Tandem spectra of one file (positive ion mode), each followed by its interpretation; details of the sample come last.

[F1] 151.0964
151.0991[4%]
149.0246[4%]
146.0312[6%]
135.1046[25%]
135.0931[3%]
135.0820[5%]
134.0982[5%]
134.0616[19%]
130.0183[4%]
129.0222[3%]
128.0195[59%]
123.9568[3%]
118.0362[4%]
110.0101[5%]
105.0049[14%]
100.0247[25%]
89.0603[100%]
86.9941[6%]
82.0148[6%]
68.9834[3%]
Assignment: Likely Triethylene glycol, OCCOCCOCCO (C6H14O4, [M+H]+). Retention 674 s.

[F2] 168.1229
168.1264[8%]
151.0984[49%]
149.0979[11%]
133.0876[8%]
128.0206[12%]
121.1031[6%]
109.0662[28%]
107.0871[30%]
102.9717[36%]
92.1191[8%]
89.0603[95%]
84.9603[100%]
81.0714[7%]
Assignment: The ion is C6H18NO4+. Retention 676 s.

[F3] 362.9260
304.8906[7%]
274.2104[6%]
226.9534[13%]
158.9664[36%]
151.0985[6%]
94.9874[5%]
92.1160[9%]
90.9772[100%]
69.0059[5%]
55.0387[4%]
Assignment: Likely salt cluster ion: C5H5O10Na6+. Retention 676 s.

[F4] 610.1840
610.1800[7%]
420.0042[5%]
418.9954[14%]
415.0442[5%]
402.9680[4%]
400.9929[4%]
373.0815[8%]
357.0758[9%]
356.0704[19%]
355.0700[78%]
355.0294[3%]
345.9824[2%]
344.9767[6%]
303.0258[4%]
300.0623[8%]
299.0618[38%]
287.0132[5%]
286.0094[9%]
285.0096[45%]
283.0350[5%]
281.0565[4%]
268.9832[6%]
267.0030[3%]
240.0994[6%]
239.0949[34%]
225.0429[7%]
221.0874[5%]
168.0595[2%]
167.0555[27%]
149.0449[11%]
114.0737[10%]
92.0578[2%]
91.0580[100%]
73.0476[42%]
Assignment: Reads as siloxane background ion. Retention 676 s.

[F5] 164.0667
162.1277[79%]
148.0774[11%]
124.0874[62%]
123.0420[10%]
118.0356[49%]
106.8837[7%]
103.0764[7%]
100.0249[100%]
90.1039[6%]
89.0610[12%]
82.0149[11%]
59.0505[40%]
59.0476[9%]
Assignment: No formula scored well. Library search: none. Retention 676 s.

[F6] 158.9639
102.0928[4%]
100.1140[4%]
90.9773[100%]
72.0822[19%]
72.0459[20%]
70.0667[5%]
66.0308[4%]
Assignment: No formula scored well. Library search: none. Retention 678 s.

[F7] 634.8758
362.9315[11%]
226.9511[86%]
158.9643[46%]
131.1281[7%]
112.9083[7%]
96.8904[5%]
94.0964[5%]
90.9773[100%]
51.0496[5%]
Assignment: Reads as inorganic or metal-containing ion. Retention 678 s.

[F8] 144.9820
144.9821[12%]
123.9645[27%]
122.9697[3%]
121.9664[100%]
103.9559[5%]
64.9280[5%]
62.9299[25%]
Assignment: Reads as inorganic or metal-containing ion. Retention 679 s.

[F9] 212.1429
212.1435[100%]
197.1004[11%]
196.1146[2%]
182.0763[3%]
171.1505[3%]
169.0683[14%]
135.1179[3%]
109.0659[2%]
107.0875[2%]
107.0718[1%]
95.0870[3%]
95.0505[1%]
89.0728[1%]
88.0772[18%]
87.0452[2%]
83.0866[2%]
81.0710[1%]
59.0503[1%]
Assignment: Best ion formula, uncertain: C13H19NNa+. This ion alone may not settle the call. Retention 679 s.

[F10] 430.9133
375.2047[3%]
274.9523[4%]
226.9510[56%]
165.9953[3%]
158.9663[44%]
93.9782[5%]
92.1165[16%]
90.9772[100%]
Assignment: Reads as inorganic or metal-containing ion. Retention 681 s.

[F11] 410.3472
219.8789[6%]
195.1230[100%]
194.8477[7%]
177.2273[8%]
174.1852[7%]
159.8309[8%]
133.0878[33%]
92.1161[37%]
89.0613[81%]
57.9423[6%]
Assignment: Likely formula C21H44O6 ([M+NH4]+, ion C21H48NO6+). Retention 684 s.
Peak formulas, by exact mass: 174.1852 C10H24NO+; 195.1230 C8H19O5+

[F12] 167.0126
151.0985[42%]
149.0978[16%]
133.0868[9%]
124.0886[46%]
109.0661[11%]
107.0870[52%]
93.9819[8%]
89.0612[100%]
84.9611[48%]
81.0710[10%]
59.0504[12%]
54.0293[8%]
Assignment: Likely calcium adduct ion: CaC5H7N2O2+. A better scan would help confirm this. Retention 684 s.

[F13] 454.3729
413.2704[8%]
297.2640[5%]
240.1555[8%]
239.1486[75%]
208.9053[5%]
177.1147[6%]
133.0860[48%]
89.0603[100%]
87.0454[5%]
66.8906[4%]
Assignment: Likely formula C23H48O7 ([M+NH4]+, ion C23H52NO7+). Retention 685 s.
Peak formulas, by exact mass: 87.0454 C4H7O2+; 89.0603 C4H9O2+; 133.0860 C6H13O3+; 239.1486 C10H23O6+

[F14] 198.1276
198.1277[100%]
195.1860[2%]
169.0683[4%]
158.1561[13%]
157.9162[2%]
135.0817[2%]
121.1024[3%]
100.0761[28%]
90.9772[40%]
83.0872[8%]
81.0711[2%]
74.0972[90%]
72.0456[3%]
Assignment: Small ions: 83.0872 C6H11+, 74.0972 C4H12N+. No formula scored well. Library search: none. Retention 686 s.

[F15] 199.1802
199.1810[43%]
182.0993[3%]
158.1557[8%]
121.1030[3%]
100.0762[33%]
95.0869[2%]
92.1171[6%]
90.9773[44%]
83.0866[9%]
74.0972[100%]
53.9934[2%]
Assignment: Best ion formula, uncertain: C11H23N2O+. Retention 686 s.
Ranked candidates for C11H22N2O [M+H]+: 0.49 3-cyclohexyl-1,1-diethylurea, CCN(CC)C(=O)NC1CCCCC1; 0.51 other
Peak formulas, by exact mass: 74.0972 C4H12N+; 83.0866 C6H11+; 100.0762 C5H10NO+ (loss of C6H13N); 158.1557 C9H20NO+ (loss of C2H3N); 199.1810 C11H23N2O+ precursor

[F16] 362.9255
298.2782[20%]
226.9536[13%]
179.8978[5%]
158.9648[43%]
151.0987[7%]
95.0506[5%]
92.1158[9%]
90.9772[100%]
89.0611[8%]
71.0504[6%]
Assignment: Likely salt cluster ion: C5H5O10Na6+. Retention 686 s.

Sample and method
Species named by the depositors: Law enforcement seizures, Powder
Extract: methanol
Material: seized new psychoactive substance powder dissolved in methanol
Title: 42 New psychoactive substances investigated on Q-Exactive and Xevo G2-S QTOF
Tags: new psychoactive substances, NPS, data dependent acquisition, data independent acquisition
